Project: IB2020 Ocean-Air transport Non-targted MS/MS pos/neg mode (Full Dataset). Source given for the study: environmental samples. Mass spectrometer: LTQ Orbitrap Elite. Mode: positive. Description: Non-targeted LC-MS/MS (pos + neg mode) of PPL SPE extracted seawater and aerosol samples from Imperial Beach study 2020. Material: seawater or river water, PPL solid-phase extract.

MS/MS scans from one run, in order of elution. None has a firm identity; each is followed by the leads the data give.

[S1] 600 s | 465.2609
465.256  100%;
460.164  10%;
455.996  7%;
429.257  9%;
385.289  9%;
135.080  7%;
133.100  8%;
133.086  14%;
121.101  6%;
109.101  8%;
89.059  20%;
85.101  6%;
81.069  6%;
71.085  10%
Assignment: By mass alone: 135.080 C9H11O+, 133.100 C10H13+, 121.101 C9H13+, 109.101 C8H13+, 89.059 C4H9O2+, 85.101 C6H13+, 81.069 C6H9+, 71.085 C5H11+. Formula: undetermined. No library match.

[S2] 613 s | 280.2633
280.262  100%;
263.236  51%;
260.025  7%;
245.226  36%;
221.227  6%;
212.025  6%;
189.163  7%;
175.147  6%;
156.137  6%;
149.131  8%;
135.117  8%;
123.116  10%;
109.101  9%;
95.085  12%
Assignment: Tentatively the lipid FA 18:2 amide (C18H33NO, [M+H]+).
Peak formulas, by exact mass: 280.262: precursor; 263.236: C18H31O+ loss of NH3; 245.226: C18H29+ loss of H2O + NH3; 156.137: C9H18NO+ loss of C9H16; 149.131: C11H17+ loss of C7H17NO; 135.117: C10H15+ loss of C8H19NO; 123.116: C9H15+ loss of C9H19NO; 109.101: C8H13+ loss of C10H21NO; 95.085: C7H11+ loss of C11H23NO

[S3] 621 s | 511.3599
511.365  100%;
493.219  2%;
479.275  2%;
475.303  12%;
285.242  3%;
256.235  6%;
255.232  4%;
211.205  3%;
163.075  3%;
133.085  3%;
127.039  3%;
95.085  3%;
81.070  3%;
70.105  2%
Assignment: By mass alone: 133.085 C6H13O3+, 95.085 C7H11+, 81.070 C6H9+. Formula: undetermined. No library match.

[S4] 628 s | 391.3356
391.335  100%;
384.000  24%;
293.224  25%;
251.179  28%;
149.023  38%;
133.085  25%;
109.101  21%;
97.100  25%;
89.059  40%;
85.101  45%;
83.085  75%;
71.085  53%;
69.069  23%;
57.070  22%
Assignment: Tentative composition C29H43+. This scan alone may not settle the call.
Peak formulas, by exact mass: 391.335: precursor; 251.179: C19H23+ loss of C10H20; 109.101: C8H13+; 97.100: C7H13+; 85.101: C6H13+; 83.085: C6H11+; 71.085: C5H11+; 69.069: C5H9+; 57.070: C4H9+

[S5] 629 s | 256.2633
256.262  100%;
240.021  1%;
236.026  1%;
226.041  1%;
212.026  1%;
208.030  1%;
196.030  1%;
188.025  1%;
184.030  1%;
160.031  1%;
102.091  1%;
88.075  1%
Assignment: Tentative composition C16H34NO+. This scan alone may not settle the call.

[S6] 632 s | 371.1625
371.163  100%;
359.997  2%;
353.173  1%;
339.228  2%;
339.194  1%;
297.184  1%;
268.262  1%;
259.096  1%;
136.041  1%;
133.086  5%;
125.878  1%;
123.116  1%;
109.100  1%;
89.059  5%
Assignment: Likely siloxane background ion. This scan alone may not settle the call.

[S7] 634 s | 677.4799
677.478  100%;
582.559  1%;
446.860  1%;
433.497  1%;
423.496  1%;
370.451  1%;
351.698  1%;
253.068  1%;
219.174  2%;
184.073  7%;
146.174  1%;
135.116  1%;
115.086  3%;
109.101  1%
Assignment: By mass alone: 135.116 C10H15+, 115.086 C5H11N2O+, 109.101 C8H13+. Formula: undetermined. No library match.

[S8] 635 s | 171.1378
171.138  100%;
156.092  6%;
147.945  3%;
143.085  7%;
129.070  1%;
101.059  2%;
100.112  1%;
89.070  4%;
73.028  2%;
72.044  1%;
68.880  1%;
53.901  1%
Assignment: C10H19O2+; most likely C10H18O2 as [M+H]+. No structure assigned.

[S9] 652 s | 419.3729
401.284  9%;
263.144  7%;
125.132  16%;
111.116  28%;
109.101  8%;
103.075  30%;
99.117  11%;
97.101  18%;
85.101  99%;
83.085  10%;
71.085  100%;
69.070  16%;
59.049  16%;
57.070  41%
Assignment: C24H51O5+; most likely C24H50O5 as [M+H]+. No structure assigned. Likely class: Organooxygen compounds.
Candidates for C24H50O5 [M+H]+, with the chance of each: CCCCCCCCCCCCOCC(C)OCC(C)OCC(C)OCC(C)O: 0.09; CCCCCCCCCCCCCOCC(C)OCC(C)OCC(C)OCCO (in silico): 0.03; other: 0.88
Peak formulas, by exact mass: 125.132: C9H17+; 111.116: C8H15+; 109.101: C8H13+; 103.075: C5H11O2+; 99.117: C7H15+; 97.101: C7H13+; 85.101: C6H13+; 83.085: C6H11+; 71.085: C5H11+; 69.070: C5H9+; 59.049: C3H7O+; 57.070: C4H9+

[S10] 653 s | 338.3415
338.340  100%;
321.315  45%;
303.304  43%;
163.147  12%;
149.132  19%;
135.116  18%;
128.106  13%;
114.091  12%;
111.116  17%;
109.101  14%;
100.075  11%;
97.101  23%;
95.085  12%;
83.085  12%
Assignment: Tentatively the lipid FA 22:1 amide (C22H43NO, [M+H]+).
Peak formulas, by exact mass: 338.340: precursor; 303.304: C22H39+ loss of H2O + NH3; 163.147: C12H19+ loss of C10H25NO; 149.132: C11H17+ loss of C11H27NO; 135.116: C10H15+; 128.106: C7H14NO+; 114.091: C6H12NO+; 111.116: C8H15+; 109.101: C8H13+; 100.075: C5H10NO+; 97.101: C7H13+; 95.085: C7H11+; 83.085: C6H11+

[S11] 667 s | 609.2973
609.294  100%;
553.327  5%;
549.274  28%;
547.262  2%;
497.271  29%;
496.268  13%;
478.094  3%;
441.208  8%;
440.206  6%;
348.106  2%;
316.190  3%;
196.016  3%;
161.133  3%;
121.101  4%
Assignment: Neutral losses: C2H4O2 to 549.274. By mass alone: 121.101 C9H13+. Formula: undetermined. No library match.

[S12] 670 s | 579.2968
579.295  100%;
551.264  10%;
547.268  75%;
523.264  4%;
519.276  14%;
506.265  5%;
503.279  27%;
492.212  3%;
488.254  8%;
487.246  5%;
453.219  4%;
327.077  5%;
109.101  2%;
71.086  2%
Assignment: Tentative composition C35H39N4O4+.
Candidates for C35H38N4O4 [M+H]+, with the chance of each: C=Cc1c2[nH]c(c1C)C=C1NC(=C3c4[nH]c(c(C)c4C(=O)C3C(=O)OC)C=c3[nH]c(c(C)c3CC)=C2)C(CCC=O)C1C: 0.18; C=Cc1c2[nH]c(c1C)C=C1NC(=C3c4[nH]c(c(C)c4C(=O)C3C(=O)OC)C=c3[nH]c(c(C=O)c3CC)=C2)C(CCC)C1C: 0.13; C=Cc1c(C)c2cc3nc(cc4nc(cc5[nH]c(cc1[nH]2)c(C)c5CC)C(C)=C4CCC(=O)OC)C(CCC(=O)O)=C3C: 0.05; CCc1c(C)c2cc3[nH]c(cc4nc(c5c6nc(cc1[nH]2)C(C)=C6CC5)C(CCC(=O)OC)C4C)c(C)c3C=CC(=O)O: 0.03; other: 0.61
Peak formulas, by exact mass: 579.295: precursor; 551.264: C33H35N4O4+ loss of C2H4; 547.268: C34H35N4O3+ loss of CH4O; 503.279: C33H35N4O+ loss of C2H4O3; 488.254: C29H34N3O4+ loss of C6H5N; 487.246: C32H31N4O+ loss of C3H8O3

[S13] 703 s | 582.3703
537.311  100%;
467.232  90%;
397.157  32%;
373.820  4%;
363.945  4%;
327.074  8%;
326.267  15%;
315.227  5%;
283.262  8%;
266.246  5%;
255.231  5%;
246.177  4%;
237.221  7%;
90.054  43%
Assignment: Neutral losses: C2H7N to 537.311. By mass alone: 90.054 C3H8NO2+. Formula: undetermined. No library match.

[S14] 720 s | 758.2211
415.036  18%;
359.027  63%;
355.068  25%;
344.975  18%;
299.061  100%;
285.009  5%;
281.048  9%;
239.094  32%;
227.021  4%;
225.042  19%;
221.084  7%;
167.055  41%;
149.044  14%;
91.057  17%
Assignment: Likely siloxane background ion.

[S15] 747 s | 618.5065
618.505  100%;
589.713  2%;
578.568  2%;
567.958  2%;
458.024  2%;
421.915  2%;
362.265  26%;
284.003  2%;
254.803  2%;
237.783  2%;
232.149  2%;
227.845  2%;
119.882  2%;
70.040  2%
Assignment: C36H69NNaO5+; most likely C36H69NO5 as [M+Na]+. No structure assigned. Likely class: Carboxylic acids and derivatives. This scan alone may not settle the call.
Candidates for C36H69NO5 [M+Na]+, with the chance of each: 2-(3-hexadecanoyloxyoctadecanoylamino)acetic acid, CCCCCCCCCCCCCCCC(=O)OC(CCCCCCCCCCCCCCC)CC(=O)NCC(=O)O: 0.15; other: 0.85
Peak formulas, by exact mass: 618.505: precursor; 362.265: C20H37NNaO3+
